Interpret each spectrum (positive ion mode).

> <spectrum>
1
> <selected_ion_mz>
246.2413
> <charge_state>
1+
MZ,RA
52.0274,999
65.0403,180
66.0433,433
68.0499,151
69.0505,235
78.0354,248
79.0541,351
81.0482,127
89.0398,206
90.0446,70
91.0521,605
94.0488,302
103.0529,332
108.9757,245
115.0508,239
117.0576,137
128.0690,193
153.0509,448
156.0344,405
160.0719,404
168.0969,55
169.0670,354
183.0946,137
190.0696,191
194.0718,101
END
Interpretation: Ion formula probably C14H32NO2+. This scan alone may not settle the call. Some main peaks are unassigned, so the spectrum may be mixed. It comes off at 1.7 min.

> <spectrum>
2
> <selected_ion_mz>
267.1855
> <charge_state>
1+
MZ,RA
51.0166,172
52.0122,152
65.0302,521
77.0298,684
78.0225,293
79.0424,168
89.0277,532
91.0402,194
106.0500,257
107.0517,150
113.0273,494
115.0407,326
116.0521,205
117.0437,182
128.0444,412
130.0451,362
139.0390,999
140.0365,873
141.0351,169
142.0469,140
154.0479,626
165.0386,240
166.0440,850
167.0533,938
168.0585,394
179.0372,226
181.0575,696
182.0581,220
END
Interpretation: Ion formula probably C18H23N2+. This scan alone may not settle the call. Some main peaks are unassigned, so the spectrum may be mixed. It comes off at 1.8 min.

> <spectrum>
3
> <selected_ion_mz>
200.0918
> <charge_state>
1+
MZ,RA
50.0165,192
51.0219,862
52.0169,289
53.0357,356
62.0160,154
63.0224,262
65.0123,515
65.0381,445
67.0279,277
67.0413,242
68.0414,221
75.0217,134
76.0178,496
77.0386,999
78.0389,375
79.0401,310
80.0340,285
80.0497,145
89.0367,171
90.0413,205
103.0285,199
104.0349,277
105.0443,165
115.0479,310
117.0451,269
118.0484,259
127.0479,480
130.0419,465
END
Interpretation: Tentative formulas, best first: C10H10N5+ (score 0.56, explains 62%). If C10H10N5+: fragments: 117.0451 C7H5N2+, 105.0443 C6H5N2+, 89.0367 C7H5+, 80.0497 C5H6N+, 77.0386 C6H5+, 67.0279 C3H3N2+, 65.0381 C5H5+, 65.0123 C3HN2+, 63.0224 C5H3+, 52.0169 C3H2N+, 51.0219 C4H3+. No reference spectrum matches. It comes off at 1.7 min.

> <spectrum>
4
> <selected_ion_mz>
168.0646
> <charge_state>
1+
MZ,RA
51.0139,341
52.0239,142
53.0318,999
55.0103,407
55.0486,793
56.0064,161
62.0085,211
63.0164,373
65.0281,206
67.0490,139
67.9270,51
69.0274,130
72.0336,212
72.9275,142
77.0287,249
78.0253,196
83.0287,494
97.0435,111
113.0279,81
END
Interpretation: Ion formula probably C8H10NO3+. This scan alone may not settle the call. Some main peaks are unassigned, so the spectrum may be mixed. It comes off at 1.6 min.

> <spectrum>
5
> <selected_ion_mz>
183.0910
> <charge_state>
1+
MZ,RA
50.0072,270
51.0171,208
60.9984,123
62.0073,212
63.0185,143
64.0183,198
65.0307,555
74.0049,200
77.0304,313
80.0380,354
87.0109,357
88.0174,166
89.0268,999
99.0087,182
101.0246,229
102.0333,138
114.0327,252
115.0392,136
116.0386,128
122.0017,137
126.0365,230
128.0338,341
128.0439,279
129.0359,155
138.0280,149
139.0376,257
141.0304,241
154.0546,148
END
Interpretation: Ion formula probably C12H11N2+. This scan alone may not settle the call. Some main peaks are unassigned, so the spectrum may be mixed. It comes off at 1.8 min.

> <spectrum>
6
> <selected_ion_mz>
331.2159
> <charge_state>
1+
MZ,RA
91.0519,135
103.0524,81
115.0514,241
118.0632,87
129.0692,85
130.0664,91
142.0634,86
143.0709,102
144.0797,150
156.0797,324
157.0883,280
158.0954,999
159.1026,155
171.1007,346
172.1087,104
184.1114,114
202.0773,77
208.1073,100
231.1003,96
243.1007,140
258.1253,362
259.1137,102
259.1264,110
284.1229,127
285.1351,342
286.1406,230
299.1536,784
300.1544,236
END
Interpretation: Tentatively CN1C(=CC2=[N+](C)c3ccccc3C2(C)C)C(C)(C)c2ccccc21 (C23H27N2, [M]+). Some main peaks are unassigned, so the spectrum may be mixed. It comes off at 1.8 min.

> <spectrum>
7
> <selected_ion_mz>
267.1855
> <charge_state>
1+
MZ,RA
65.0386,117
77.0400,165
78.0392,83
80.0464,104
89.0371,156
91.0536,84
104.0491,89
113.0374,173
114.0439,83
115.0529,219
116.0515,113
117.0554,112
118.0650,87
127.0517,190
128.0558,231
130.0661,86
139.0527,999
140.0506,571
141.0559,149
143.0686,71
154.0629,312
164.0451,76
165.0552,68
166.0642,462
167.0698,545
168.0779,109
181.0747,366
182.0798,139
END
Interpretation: Likely calcium adduct ion: CaC14H29NO+. (p = 0.55). It comes off at 1.8 min.

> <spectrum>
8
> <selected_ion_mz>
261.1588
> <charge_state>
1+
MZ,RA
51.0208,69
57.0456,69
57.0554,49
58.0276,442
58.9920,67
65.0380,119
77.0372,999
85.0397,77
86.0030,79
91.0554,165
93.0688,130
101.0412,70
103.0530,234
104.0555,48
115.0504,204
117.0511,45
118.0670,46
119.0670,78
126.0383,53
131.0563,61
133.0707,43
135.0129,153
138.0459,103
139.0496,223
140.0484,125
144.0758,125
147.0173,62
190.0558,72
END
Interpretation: Ion C15H21N2O2+, likely [M+H]+ of C15H20N2O2; structure open. This scan alone may not settle the call. (p = 0.73). It comes off at 1.6 min.
Peaks: 57.0456 = C2H5N2+ | 58.0276 = C2H4NO+ | 65.0380 = C5H5+ | 77.0372 = C6H5+ | 85.0397 = C3H5N2O+ | 91.0554 = C7H7+ | 93.0688 = C7H9+ | 103.0530 = C8H7+ | 115.0504 = C4H7N2O2+ | 139.0496 = C6H7N2O2+ | 140.0484 = C10H6N+

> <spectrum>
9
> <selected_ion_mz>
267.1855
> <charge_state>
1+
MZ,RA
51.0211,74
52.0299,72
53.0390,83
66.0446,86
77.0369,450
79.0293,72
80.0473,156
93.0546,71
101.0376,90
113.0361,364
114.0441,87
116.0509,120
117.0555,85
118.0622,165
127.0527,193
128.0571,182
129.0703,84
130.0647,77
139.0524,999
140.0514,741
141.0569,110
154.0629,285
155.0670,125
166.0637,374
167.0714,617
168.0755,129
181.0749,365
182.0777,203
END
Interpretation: Likely calcium adduct ion: CaC14H29NO+. (p = 0.55). It comes off at 1.8 min.

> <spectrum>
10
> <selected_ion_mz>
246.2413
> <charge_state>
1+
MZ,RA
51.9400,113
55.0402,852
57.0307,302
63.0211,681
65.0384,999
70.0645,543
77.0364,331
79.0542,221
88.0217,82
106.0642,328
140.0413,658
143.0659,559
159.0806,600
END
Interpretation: Ion formula probably C14H32NO2+. This scan alone may not settle the call. Some main peaks are unassigned, so the spectrum may be mixed. It comes off at 1.7 min.

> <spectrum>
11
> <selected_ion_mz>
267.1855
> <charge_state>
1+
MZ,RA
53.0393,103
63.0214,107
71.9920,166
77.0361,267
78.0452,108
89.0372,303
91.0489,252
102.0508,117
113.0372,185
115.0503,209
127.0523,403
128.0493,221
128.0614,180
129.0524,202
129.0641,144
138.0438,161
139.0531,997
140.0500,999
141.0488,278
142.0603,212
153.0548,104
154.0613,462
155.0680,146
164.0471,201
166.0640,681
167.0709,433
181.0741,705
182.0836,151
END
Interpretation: Likely calcium adduct ion: CaC14H29NO+. (p = 0.55). It comes off at 1.7 min.

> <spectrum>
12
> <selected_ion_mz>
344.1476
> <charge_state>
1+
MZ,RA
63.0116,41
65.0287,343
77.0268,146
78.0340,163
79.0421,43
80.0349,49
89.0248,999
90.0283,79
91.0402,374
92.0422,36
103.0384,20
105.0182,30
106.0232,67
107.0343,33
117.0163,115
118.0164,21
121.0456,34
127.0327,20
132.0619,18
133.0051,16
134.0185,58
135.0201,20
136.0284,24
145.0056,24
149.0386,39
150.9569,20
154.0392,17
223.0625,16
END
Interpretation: [M+H]+ of C19H21NO5; probably n-feruloyl-3-methoxytyramine, COc1cc(C=CC(=O)NCCc2ccc(O)c(OC)c2)ccc1O or a near isomer. This scan alone may not settle the call. (p = 0.77). It comes off at 1.6 min.
Peaks: 78.0340 = C5H4N+ | 80.0349 = CH6NO3+ | 91.0402 = C3H7O3+ | 117.0163 = C4H5O4+
Candidates for C19H21NO5 [M+H]+, with the chance of each: n-feruloyl-3-methoxytyramine, COc1cc(C=CC(=O)NCCc2ccc(O)c(OC)c2)ccc1O, p=27% | Feruloyl O-methyldopamine, COc1ccc(CCNC(=O)C=Cc2ccc(O)c(OC)c2)cc1O, p=4% | COc1ccc(C=CC(=O)NCCc2ccc(O)c(OC)c2)cc1O, p=3% | not listed, p=66%

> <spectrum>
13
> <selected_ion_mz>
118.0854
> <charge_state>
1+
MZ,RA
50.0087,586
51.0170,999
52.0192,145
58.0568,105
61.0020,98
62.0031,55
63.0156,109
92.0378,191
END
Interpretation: Ion formula probably C5H12NO2+. This scan alone may not settle the call. Some main peaks are unassigned, so the spectrum may be mixed. It comes off at 1.7 min.

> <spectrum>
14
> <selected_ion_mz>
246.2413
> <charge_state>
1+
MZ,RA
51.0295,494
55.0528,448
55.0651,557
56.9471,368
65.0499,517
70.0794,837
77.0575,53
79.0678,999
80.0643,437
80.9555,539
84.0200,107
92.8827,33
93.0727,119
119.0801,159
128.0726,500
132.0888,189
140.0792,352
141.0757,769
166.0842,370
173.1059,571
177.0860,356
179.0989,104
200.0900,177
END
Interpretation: Ion formula probably C14H32NO2+. This scan alone may not settle the call. Some main peaks are unassigned, so the spectrum may be mixed. It comes off at 1.7 min.

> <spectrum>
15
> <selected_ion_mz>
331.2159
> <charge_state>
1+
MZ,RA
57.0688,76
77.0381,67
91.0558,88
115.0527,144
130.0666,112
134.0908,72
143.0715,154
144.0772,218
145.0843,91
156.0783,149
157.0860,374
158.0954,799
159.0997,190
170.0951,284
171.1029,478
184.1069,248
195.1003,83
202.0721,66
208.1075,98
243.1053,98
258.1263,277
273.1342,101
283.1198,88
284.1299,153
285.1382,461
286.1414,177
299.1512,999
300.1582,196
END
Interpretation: Ion formula probably C23H27N2+. Some main peaks are unassigned, so the spectrum may be mixed. It comes off at 1.8 min.

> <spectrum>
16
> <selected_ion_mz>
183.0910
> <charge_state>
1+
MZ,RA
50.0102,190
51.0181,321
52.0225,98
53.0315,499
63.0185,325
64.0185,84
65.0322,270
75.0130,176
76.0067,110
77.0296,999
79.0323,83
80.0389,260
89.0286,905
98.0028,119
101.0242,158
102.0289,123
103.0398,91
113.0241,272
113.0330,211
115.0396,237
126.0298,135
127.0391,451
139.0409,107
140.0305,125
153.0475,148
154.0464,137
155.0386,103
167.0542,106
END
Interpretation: The ion is C12H11N2+. This scan alone may not settle the call. Some main peaks are unassigned, so the spectrum may be mixed. It comes off at 1.8 min.

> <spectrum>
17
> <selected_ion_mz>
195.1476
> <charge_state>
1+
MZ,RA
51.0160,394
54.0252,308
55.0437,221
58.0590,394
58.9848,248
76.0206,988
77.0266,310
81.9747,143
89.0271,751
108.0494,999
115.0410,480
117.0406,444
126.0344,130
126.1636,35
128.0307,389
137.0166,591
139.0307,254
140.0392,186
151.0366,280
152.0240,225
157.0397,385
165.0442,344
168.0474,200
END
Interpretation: Ion formula probably C11H19N2O+. This scan alone may not settle the call. Some main peaks are unassigned, so the spectrum may be mixed. It comes off at 1.7 min.

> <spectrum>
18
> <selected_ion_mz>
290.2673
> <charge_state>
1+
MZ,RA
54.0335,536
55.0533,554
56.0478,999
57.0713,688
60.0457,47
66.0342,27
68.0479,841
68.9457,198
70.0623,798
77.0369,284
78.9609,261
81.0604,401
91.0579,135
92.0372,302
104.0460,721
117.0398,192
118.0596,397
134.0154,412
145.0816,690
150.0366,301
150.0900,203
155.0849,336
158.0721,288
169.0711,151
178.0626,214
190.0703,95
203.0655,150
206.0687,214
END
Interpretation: Ion formula probably C16H36NO3+. This scan alone may not settle the call. It comes off at 1.7 min.

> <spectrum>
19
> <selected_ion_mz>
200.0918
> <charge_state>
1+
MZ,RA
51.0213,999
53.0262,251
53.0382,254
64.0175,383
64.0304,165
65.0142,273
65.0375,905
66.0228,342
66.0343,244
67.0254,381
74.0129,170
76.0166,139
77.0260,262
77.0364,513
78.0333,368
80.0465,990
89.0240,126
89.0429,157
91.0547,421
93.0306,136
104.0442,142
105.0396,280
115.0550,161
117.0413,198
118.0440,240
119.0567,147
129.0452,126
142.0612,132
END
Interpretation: Low-mass fragments fit 91.0547 C7H7+, 66.0343 C4H4N+. Commonly read as 91.0547 (benzyl or tropylium), though other structures fit. No formula scored well. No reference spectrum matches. It comes off at 1.7 min.

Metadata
Sample origin: Antarctic bacteria
MS platform: Agilent QTOF
Medium: YES
Treatment: sodium nitroprusside (SNP)
Title: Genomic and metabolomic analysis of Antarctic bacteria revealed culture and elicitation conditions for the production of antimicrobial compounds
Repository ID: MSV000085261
